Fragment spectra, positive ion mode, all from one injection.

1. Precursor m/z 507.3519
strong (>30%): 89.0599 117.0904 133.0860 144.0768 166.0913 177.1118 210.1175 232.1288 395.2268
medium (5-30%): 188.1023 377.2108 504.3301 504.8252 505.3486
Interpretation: Small ions: 133.0860 C6H13O3+, 89.0599 C4H9O2+. Commonly read as 133.0860 (polyethylene glycol unit), 89.0599 (polyethylene glycol unit), though other structures fit. Formula: undetermined. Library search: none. RT = 451 s

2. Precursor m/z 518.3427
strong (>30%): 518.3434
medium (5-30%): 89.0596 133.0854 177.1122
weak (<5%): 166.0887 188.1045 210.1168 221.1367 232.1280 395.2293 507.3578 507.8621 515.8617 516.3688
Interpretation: Small ions: 89.0596 C4H9O2+. Commonly read as 89.0596 (polyethylene glycol unit), though other structures fit. Formula: undetermined. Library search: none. RT = 452 s

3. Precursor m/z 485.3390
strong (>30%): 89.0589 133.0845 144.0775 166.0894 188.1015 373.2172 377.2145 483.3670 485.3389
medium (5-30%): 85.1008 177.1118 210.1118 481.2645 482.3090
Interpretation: Small ions: 89.0589 C4H9O2+, 85.1008 C6H13+. Commonly read as 89.0589 (polyethylene glycol unit), though other structures fit. Formula: undetermined. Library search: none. RT = 452 s

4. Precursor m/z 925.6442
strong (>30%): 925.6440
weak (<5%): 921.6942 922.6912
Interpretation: Ion formula probably C46H94NaO16+. Another ion of the same compound would help confirm this. RT = 452 s

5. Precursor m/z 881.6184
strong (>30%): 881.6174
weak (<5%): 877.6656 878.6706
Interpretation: Ion formula probably C44H90NaO15+. Another ion of the same compound would help confirm this. RT = 453 s

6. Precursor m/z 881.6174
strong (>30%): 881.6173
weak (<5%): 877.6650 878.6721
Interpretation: Ion formula probably C44H90NaO15+. Another ion of the same compound would help confirm this. RT = 453 s

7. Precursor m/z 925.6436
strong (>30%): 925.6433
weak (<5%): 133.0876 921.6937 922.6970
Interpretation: Ion formula probably C46H94NaO16+. Another ion of the same compound would help confirm this. RT = 453 s

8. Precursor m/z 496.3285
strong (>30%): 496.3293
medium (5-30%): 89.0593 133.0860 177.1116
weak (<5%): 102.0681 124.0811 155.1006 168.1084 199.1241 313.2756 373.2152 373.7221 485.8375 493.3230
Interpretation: Small ions: 133.0860 C6H13O3+, 89.0593 C4H9O2+. Commonly read as 133.0860 (polyethylene glycol unit), 89.0593 (polyethylene glycol unit), though other structures fit. Formula: undetermined. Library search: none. RT = 453 s

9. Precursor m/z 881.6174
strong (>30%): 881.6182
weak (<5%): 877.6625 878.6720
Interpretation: Ion formula probably C44H90NaO15+. Another ion of the same compound would help confirm this. RT = 454 s

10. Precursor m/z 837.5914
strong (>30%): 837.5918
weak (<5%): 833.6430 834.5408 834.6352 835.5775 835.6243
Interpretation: Ion formula probably C42H86NaO14+. Another ion of the same compound would help confirm this. RT = 454 s

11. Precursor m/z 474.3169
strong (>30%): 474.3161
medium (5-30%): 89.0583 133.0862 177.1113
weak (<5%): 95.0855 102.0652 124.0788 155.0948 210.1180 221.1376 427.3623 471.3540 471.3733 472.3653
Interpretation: Small ions: 133.0862 C6H13O3+, 95.0855 C7H11+. Commonly read as 133.0862 (polyethylene glycol unit), though other structures fit. Formula: undetermined. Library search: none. RT = 454 s

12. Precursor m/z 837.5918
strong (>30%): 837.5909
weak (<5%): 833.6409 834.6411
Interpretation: Ion formula probably C42H86NaO14+. Another ion of the same compound would help confirm this. RT = 455 s

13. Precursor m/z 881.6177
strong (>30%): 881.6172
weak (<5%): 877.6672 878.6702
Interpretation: Ion formula probably C44H90NaO15+. Another ion of the same compound would help confirm this. RT = 455 s

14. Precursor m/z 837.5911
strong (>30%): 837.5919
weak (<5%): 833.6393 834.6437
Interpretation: Ion formula probably C42H86NaO14+. Another ion of the same compound would help confirm this. RT = 456 s

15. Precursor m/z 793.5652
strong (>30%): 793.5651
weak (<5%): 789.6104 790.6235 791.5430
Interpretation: Ion formula probably C40H82NaO13+. Another ion of the same compound would help confirm this. RT = 456 s

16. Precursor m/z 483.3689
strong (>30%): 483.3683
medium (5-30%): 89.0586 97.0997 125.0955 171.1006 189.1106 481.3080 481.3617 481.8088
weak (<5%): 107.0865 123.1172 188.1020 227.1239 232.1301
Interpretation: Ion formula probably C28H51O6+. This scan alone may not settle the call. RT = 456 s

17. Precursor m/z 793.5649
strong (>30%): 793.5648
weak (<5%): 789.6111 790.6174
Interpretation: Ion formula probably C40H82NaO13+. Another ion of the same compound would help confirm this. RT = 457 s

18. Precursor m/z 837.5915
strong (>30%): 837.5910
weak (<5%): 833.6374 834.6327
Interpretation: Ion formula probably C42H86NaO14+. Another ion of the same compound would help confirm this. RT = 457 s

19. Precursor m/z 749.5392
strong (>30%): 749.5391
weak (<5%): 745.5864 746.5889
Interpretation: Ion formula probably C38H78NaO12+. Another ion of the same compound would help confirm this. RT = 457 s

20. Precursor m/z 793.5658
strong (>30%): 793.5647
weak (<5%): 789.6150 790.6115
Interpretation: Ion formula probably C40H82NaO13+. Another ion of the same compound would help confirm this. RT = 458 s

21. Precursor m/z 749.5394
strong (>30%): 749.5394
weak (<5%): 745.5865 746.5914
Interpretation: Ion formula probably C38H78NaO12+. Another ion of the same compound would help confirm this. RT = 458 s

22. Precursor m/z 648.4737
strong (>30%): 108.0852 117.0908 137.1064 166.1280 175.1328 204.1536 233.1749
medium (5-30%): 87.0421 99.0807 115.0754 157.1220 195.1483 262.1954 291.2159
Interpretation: Small ions: 157.1220 C9H17O2+, 137.1064 C8H13N2+, 117.0908 C6H13O2+, 115.0754 C6H11O2+, 99.0807 C6H11O+. Formula: undetermined. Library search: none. RT = 459 s

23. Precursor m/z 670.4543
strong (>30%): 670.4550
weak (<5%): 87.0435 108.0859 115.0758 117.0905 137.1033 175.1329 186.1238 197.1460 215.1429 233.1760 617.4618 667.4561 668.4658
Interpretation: Small ions: 115.0758 C6H11O2+, 87.0435 C4H7O2+. Formula: undetermined. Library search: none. RT = 459 s

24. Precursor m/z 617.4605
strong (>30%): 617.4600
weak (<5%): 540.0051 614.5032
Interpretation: The ion is C32H66NaO9+. Another ion of the same compound would help confirm this. RT = 462 s

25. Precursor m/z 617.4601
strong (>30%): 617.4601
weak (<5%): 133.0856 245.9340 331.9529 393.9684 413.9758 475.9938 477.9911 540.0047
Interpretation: The ion is C32H66NaO9+. Another ion of the same compound would help confirm this. RT = 463 s

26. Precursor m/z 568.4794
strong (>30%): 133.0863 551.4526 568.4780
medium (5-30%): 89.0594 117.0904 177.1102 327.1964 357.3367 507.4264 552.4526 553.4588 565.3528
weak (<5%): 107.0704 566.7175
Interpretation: Tentatively CCCCCCCCCCCCCCCCOCCOCCOCCOCCOCCOCCOCCO or a related isomer (C30H62O8, [M+NH4]+). (p = 0.63). RT = 464 s.
Assigned peaks: m/z 107.0704 C4H11O3+; m/z 117.0904 C6H13O2+; m/z 507.4264 C28H59O7+ loss of C2H7NO; m/z 551.4526 C30H63O8+ loss of NH3; m/z 568.4780 precursor
Possible structures for C30H62O8 [M+NH4]+ (probability): CCCCCCCCCCCCCCCCOCCOCCOCCOCCOCCOCCOCCO, p=0.63; something else, p=0.37

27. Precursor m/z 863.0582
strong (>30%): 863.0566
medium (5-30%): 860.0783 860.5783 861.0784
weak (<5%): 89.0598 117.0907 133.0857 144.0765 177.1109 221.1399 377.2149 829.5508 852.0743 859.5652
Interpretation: Small ions: 144.0765 C5H10N3O2+, 133.0857 C6H13O3+, 89.0598 C4H9O2+. Formula: undetermined. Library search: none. RT = 468 s

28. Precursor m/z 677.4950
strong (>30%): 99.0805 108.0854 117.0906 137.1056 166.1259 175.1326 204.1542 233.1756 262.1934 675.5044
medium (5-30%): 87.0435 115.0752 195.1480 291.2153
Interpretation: Small ions: 117.0906 C6H13O2+, 115.0752 C6H11O2+, 99.0805 C6H11O+, 87.0435 C4H7O2+. Formula: undetermined. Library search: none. RT = 468 s

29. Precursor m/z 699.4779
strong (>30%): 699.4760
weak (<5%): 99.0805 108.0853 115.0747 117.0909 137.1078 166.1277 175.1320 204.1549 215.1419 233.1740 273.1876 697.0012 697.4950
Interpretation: Small ions: 137.1078 C8H13N2+, 117.0909 C6H13O2+, 99.0805 C6H11O+. Formula: undetermined. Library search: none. RT = 469 s
